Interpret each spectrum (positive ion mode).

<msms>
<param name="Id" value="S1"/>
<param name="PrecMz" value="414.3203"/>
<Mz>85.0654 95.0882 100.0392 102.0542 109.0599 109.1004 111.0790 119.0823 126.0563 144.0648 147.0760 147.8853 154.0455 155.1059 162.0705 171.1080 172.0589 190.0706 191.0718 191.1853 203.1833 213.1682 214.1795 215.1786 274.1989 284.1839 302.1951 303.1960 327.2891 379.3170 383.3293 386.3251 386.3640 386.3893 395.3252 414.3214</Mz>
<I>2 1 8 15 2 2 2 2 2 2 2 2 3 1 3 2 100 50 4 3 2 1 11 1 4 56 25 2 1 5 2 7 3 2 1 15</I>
<assignment>"" "" "C4H6NO2+" "C4H8NO2+" "" "" "" "" "" "" "" "" "" "" "" "" "" "C7H12NO5+" "" "" "" "" "C12H24NO2+" "" "" "C15H26NO4+" "C15H28NO5+" "" "" "" "" "C22H44NO4+" "" "" "" "C23H44NO5+ (precursor)"</assignment>
</msms>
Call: C23H44NO5+; most likely C23H43NO5 as [M+H]+. No structure assigned. Retention 11.0 min.

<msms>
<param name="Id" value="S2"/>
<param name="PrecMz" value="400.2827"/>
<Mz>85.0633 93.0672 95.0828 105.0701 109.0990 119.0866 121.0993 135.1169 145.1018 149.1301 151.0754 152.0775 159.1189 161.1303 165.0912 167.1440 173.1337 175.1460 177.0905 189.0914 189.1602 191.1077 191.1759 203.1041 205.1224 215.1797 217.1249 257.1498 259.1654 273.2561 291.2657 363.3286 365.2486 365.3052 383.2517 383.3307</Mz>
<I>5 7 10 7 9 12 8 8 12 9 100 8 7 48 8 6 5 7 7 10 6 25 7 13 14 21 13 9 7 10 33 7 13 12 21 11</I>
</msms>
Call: Low-mass fragments fit 165.0912 C10H13O2+, 151.0754 C9H11O2+, 105.0701 C8H9+. Retention 11.2 min.

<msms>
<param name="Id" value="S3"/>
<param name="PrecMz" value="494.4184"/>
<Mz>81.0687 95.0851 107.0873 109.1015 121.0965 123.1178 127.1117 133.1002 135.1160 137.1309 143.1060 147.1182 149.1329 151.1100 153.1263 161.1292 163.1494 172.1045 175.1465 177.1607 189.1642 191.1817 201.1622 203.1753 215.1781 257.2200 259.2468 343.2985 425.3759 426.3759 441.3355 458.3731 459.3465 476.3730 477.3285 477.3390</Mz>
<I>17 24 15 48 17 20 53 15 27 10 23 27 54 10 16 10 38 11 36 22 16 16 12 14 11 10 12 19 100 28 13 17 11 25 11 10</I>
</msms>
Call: Low-mass fragments fit 143.1060 C8H15O2+, 127.1117 C8H15O+, 109.1015 C8H13+, 95.0851 C7H11+. Retention 11.2 min.

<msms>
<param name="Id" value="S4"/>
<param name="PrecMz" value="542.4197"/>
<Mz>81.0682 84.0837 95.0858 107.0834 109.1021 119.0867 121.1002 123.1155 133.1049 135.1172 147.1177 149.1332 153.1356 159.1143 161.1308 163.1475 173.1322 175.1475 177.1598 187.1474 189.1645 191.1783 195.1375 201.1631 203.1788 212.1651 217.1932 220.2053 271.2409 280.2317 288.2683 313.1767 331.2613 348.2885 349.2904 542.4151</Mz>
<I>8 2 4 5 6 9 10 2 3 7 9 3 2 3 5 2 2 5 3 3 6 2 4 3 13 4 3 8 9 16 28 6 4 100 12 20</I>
<assignment>"" "" "C7H11+" "" "" "" "" "" "" "" "" "" "" "" "" "" "" "C13H19+" "" "" "" "" "C12H19O2+" "" "C15H23+" "" "" "C15H26N+" "C20H31+" "" "C20H34N+" "" "" "C22H38NO2+" "" "C34H56NO4+ (precursor)"</assignment>
</msms>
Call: Best ion formula, uncertain: C34H56NO4+. Retention 11.2 min.

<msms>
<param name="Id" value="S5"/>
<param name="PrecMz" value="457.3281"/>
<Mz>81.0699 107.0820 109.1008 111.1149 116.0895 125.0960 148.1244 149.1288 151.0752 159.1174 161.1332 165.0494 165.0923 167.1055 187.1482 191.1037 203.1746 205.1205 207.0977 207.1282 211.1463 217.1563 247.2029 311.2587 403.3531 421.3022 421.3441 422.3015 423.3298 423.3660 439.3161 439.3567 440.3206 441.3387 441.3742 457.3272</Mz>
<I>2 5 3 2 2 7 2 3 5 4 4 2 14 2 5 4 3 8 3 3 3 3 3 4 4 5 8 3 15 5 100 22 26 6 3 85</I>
<assignment>"" "" "" "" "" "C8H13O+" "" "" "C9H11O2+" "C12H15+" "" "" "" "" "C14H19+" "C10H16NaO2+" "" "" "" "" "" "" "" "" "" "" "" "" "" "" "C27H44NaO3+" "" "" "" "" "C27H46NaO4+ (precursor)"</assignment>
</msms>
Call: Best ion formula, uncertain: C27H46NaO4+. Retention 11.0 min.

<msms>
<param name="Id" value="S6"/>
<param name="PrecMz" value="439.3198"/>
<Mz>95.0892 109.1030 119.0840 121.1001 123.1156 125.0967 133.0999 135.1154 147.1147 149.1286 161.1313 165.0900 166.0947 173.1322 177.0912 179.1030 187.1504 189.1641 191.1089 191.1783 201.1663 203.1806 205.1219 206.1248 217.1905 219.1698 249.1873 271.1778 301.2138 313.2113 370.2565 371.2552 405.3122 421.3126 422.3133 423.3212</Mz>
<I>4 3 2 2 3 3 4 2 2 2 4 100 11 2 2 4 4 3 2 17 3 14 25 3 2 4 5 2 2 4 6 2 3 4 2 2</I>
<assignment>"" "" "" "" "" "" "" "" "" "" "" "C10H13O2+" "" "" "" "" "" "" "" "C14H23+" "" "" "C13H17O2+" "" "" "" "" "" "" "" "" "" "" "" "" ""</assignment>
</msms>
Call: Best ion formula, uncertain: C29H43O3+. Another ion of the same compound would help confirm this. Retention 11.4 min.

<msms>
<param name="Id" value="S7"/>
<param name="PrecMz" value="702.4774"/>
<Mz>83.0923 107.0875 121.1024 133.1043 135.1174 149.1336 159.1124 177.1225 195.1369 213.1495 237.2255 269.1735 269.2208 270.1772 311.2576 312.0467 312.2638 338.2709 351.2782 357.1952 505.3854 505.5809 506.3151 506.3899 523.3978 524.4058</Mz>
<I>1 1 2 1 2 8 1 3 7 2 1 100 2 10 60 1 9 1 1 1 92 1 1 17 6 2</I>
<assignment>"" "" "" "" "" "" "" "" "C12H19O2+" "" "" "C15H25O4+" "" "" "C19H35O3+" "" "" "" "" "" "C31H53O5+" "" "" "" "C31H55O6+" ""</assignment>
</msms>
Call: Best ion formula, uncertain: C37H68NO11+. Retention 10.9 min.

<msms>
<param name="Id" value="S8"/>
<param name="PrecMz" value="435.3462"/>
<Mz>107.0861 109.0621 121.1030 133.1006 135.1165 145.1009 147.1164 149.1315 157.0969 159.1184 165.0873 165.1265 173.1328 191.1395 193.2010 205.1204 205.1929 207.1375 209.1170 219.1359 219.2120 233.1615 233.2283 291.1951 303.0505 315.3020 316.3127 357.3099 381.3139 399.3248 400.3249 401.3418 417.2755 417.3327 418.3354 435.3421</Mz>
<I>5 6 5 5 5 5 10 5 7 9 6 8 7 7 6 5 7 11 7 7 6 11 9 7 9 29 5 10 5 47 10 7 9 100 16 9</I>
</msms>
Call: Ion formula C27H47O4+; adduct and structure open. Retention 10.9 min.

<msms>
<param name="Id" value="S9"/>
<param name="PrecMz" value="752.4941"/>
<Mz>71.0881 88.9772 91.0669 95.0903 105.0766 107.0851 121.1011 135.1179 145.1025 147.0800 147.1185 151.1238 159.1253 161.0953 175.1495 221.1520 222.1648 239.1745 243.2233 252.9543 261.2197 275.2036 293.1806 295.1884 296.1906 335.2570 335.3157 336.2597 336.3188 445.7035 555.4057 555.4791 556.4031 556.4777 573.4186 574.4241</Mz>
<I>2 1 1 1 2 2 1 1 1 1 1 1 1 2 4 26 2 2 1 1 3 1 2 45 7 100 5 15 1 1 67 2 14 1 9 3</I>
<assignment>"" "" "" "" "" "" "" "" "" "" "" "" "" "" "" "" "" "" "" "" "" "" "" "" "" "C21H35O3+" "" "" "" "" "C38H53NO2+•" "" "C27H58NO10+" "" "" ""</assignment>
</msms>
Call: Best ion formula, uncertain: C41H70NO11+. Retention 11.1 min.

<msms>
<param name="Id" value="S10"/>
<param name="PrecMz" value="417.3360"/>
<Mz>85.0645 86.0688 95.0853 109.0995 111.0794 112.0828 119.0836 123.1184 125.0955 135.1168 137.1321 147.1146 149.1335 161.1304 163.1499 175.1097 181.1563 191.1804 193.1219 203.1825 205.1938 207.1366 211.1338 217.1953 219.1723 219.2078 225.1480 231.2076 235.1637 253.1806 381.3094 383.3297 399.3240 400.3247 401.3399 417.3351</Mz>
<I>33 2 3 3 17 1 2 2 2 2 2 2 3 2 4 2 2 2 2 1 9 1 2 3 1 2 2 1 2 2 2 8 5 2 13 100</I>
<assignment>"C5H9O+" "" "C7H11+" "" "C7H11O+" "" "" "" "C8H13O+" "" "C10H17+" "" "" "" "" "" "" "" "C12H17O2+" "" "C15H25+" "C13H19O2+" "" "C16H25+" "" "" "C13H21O3+" "" "" "" "" "" "C27H43O2+" "" "" "C27H45O3+ (precursor)"</assignment>
</msms>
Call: Best ion formula, uncertain: C27H45O3+. Retention 11.0 min.

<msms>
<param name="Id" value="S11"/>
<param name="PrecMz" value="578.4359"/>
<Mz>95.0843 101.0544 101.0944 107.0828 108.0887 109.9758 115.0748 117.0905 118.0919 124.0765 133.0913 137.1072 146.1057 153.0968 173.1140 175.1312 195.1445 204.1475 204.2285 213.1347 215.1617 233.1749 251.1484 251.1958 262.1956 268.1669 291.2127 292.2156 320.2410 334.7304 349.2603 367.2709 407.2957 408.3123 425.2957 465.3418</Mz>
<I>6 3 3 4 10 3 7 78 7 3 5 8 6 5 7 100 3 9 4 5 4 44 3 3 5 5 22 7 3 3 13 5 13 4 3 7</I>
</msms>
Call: Low-mass fragments fit 137.1072 C8H13N2+, 117.0905 C6H13O2+, 115.0748 C6H11O2+. Retention 11.4 min.

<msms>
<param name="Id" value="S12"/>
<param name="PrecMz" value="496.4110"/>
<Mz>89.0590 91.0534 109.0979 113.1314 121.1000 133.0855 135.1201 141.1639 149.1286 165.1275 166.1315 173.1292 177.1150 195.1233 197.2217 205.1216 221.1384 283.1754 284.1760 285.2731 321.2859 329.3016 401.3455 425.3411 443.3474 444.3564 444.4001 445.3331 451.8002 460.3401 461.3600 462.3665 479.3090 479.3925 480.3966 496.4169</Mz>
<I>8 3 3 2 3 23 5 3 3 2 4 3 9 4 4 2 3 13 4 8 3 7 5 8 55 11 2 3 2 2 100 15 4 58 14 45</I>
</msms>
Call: Low-mass fragments fit 89.0590 C4H9O2+. Retention 10.8 min.

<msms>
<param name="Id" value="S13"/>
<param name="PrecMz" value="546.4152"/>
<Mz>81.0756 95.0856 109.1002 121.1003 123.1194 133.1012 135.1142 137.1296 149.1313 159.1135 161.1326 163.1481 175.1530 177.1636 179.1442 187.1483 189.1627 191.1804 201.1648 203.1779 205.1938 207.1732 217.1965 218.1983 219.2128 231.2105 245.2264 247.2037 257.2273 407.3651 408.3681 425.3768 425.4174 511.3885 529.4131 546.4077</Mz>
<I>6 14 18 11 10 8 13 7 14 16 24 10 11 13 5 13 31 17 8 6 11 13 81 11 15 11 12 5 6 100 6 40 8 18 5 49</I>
<assignment>"" "C7H11+" "C8H13+" "" "" "" "" "" "" "" "" "C12H19+" "" "C13H21+" "" "C14H19+" "C14H21+" "" "" "" "C15H25+" "C14H23O+" "" "" "" "C17H27+" "C18H29+" "" "" "C30H47+" "" "C30H49O+" "" "" "" "C33H56NO5+ (precursor)"</assignment>
</msms>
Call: Best ion formula, uncertain: C33H56NO5+. Retention 11.1 min.

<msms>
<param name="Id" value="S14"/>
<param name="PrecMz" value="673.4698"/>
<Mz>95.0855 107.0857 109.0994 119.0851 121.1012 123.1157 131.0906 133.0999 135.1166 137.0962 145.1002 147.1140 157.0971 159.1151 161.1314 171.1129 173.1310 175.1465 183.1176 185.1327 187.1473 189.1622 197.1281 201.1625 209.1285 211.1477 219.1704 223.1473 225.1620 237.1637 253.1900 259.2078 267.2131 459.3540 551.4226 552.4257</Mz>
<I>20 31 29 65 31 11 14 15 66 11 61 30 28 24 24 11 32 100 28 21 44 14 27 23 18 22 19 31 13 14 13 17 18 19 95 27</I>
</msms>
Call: Low-mass fragments fit 171.1129 C8H15N2O2+, 157.0971 C7H13N2O2+, 145.1002 C11H13+, 137.0962 C9H13O+, 119.0851 C9H11+, 107.0857 C8H11+, 95.0855 C7H11+. Retention 10.9 min.

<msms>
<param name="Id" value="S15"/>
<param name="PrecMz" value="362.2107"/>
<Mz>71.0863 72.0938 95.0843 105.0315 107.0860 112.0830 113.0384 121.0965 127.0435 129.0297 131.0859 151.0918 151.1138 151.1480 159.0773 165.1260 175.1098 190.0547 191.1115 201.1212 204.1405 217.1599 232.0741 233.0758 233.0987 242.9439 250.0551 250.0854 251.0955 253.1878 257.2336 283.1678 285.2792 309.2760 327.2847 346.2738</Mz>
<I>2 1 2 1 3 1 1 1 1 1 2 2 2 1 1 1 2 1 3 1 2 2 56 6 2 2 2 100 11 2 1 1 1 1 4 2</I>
<assignment>"" "" "" "" "" "" "" "" "" "" "" "" "" "" "" "" "" "" "" "" "" "" "" "" "" "" "" "C16H12NO2+" "" "" "" "" "" "" "" ""</assignment>
</msms>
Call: [M+H]+ of C24H27NO2, probably Octocrylene, CCCCC(CC)COC(=O)C(C#N)=C(c1ccccc1)c1ccccc1. Likely class: Benzene and substituted derivatives. This scan alone may not settle the call. Retention 10.8 min.
Structure candidates for C24H27NO2 [M+H]+, most likely first: Octocrylene, CCCCC(CC)COC(=O)C(C#N)=C(c1ccccc1)c1ccccc1: 0.87; none of these: 0.13

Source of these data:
Source: Euphorbia hirta
MS platform: Maxis II q-TOF
Preparation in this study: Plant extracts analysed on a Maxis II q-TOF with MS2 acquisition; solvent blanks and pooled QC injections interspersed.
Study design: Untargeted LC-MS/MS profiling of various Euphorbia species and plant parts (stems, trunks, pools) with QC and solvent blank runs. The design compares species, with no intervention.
Title: Various plant parts
Accession: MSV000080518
